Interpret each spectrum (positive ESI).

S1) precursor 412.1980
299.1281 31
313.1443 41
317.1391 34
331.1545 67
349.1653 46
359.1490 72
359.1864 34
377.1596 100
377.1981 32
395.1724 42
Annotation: Likely formula C20H26O8 ([M+NH4]+, ion C20H30NO8+). This scan alone may not settle the call. RT = 230 s.
Fragment ions: 395.1724 C20H27O8+; 377.1596 C20H25O7+; 359.1490 C20H23O6+; 349.1653 C19H25O6+; 331.1545 C19H23O5+; 317.1391 C18H21O5+; 313.1443 C19H21O4+; 299.1281 C18H19O4+

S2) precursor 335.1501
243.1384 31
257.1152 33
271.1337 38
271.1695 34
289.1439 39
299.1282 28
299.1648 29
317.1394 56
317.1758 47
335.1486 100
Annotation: Likely formula C18H22O6 ([M+H]+, ion C18H23O6+). RT = 240 s.
Fragment ions: 335.1486 precursor; 317.1394 C18H21O5+; 299.1282 C18H19O4+; 289.1439 C17H21O4+; 271.1337 C17H19O3+; 243.1384 C16H19O2+

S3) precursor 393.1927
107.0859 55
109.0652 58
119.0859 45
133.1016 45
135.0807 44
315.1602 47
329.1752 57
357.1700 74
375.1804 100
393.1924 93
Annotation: Likely formula C21H28O7 ([M+H]+, ion C21H29O7+). RT = 242 s.
Fragment ions: 393.1924 precursor; 375.1804 C21H27O6+; 357.1700 C21H25O5+; 329.1752 C20H25O4+; 315.1602 C19H23O4+; 135.0807 C9H11O+; 133.1016 C10H13+; 119.0859 C9H11+; 109.0652 C7H9O+; 107.0859 C8H11+

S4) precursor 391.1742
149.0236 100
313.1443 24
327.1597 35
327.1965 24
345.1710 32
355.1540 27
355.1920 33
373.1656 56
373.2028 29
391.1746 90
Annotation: Likely formula C21H26O7 ([M+H]+, ion C21H27O7+). RT = 237 s.
Fragment ions: 391.1746 precursor; 373.1656 C21H25O6+; 355.1540 C21H23O5+; 345.1710 C20H25O5+; 327.1597 C20H23O4+; 313.1443 C19H21O4+; 149.0236 C8H5O3+
Candidates for C21H26O7 [M+H]+, with the chance of each: 0.18 Salvinorin B, COC(=O)C1CC(O)C(=O)C2C1(C)CCC1C(=O)OC(c3ccoc3)CC12C; 0.82 none of these

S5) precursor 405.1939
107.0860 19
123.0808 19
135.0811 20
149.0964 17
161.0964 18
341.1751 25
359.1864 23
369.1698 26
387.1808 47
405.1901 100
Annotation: Likely formula C22H28O7 ([M+H]+, ion C22H29O7+). This scan alone may not settle the call. RT = 236 s.
Fragment ions: 405.1901 precursor; 387.1808 C22H27O6+; 369.1698 C22H25O5+; 359.1864 C21H27O5+; 341.1751 C21H25O4+; 161.0964 C11H13O+; 149.0964 C10H13O+; 135.0811 C9H11O+; 123.0808 C8H11O+; 107.0860 C8H11+

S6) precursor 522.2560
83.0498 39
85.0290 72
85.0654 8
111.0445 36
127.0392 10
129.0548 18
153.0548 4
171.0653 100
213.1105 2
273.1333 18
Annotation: Likely formula C23H36O12 ([M+NH4]+, ion C23H40NO12+). RT = 242 s.
Fragment ions: 273.1333 C13H21O6+; 171.0653 C8H11O4+; 129.0548 C6H9O3+; 127.0392 C6H7O3+; 111.0445 C6H7O2+; 85.0654 C5H9O+; 85.0290 C4H5O2+; 83.0498 C5H7O+

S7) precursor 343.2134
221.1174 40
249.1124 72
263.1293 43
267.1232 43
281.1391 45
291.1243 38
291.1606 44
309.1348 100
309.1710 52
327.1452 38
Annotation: Best ion formula, uncertain: C18H31O6+. This scan alone may not settle the call. RT = 232 s.
Fragment ions: 309.1710 C17H25O5+; 291.1606 C17H23O4+; 281.1391 C15H21O5+; 263.1293 C15H19O4+

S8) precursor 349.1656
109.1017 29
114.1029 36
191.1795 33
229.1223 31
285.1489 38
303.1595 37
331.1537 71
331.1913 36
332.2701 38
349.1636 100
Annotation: Likely formula C19H24O6 ([M+H]+, ion C19H25O6+). RT = 242 s.
Fragment ions: 349.1636 precursor; 331.1537 C19H23O5+; 303.1595 C18H23O4+; 285.1489 C18H21O3+; 229.1223 C15H17O2+; 109.1017 C8H13+

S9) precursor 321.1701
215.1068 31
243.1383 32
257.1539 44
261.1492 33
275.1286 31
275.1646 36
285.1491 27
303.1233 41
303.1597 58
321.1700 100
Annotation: Likely formula C18H24O5 ([M+H]+, ion C18H25O5+). RT = 237 s.
Fragment ions: 321.1700 precursor; 303.1597 C18H23O4+; 285.1491 C18H21O3+; 275.1646 C17H23O3+; 275.1286 C16H19O4+; 261.1492 C16H21O3+; 257.1539 C17H21O2+; 243.1383 C16H19O2+; 215.1068 C14H15O2+

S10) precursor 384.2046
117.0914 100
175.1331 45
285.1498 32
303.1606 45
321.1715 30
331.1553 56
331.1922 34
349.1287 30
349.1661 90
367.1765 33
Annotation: Best ion formula, uncertain: C19H30NO7+. This scan alone may not settle the call. RT = 236 s.
Fragment ions: 367.1765 C19H27O7+; 349.1661 C19H25O6+; 331.1553 C19H23O5+; 321.1715 C18H25O5+; 303.1606 C18H23O4+; 285.1498 C18H21O3+; 175.1331 C9H19O3+; 117.0914 C6H13O2+

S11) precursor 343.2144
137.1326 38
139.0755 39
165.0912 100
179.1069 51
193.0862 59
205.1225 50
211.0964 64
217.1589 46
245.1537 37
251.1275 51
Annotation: Likely formula C18H30O6 ([M+H]+, ion C18H31O6+). RT = 231 s.
Fragment ions: 245.1537 C16H21O2+; 217.1589 C15H21O+; 211.0964 C11H15O4+; 179.1069 C11H15O2+; 165.0912 C10H13O2+; 139.0755 C8H11O2+; 137.1326 C10H17+

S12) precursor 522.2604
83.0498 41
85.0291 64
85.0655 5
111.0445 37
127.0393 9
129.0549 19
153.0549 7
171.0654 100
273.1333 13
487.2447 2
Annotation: Small ions: 85.0655 C5H9O+, 85.0291 C4H5O2+, 83.0498 C5H7O+. Ranked ion formulas (unconfirmed): C29H36N3O6+, score 0.08. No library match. RT = 244 s

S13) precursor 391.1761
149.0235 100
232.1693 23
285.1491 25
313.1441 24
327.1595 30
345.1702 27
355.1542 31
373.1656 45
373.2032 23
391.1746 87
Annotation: Likely formula C21H26O7 ([M+H]+, ion C21H27O7+). RT = 231 s.
Fragment ions: 391.1746 precursor; 373.1656 C21H25O6+; 355.1542 C21H23O5+; 345.1702 C20H25O5+; 327.1595 C20H23O4+; 313.1441 C19H21O4+; 285.1491 C18H21O3+; 149.0235 C8H5O3+

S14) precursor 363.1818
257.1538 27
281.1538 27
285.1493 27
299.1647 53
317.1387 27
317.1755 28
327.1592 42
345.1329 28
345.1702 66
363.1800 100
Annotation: Likely formula C20H26O6 ([M+H]+, ion C20H27O6+). RT = 241 s.
Fragment ions: 363.1800 precursor; 345.1702 C20H25O5+; 327.1592 C20H23O4+; 317.1755 C19H25O4+; 317.1387 C18H21O5+; 299.1647 C19H23O3+; 285.1493 C18H21O3+; 281.1538 C19H21O2+; 257.1538 C17H21O2+

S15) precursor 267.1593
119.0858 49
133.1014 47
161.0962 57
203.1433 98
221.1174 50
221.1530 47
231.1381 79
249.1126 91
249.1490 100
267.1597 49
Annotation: Ion formula C15H23O4+; adduct and structure open. This scan alone may not settle the call. RT = 234 s.
Fragment ions: 267.1597 precursor; 249.1490 C15H21O3+; 231.1381 C15H19O2+; 221.1174 C13H17O3+; 203.1433 C14H19O+; 161.0962 C11H13O+; 133.1014 C10H13+; 119.0858 C9H11+

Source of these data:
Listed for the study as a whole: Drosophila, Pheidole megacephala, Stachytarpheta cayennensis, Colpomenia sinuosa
Instrument: Q Exactive
Extract: methanol (100%)
Material: seawater dissolved organic matter
Latitude and longitude as deposited: 21.64 N, 158.06 W
Method: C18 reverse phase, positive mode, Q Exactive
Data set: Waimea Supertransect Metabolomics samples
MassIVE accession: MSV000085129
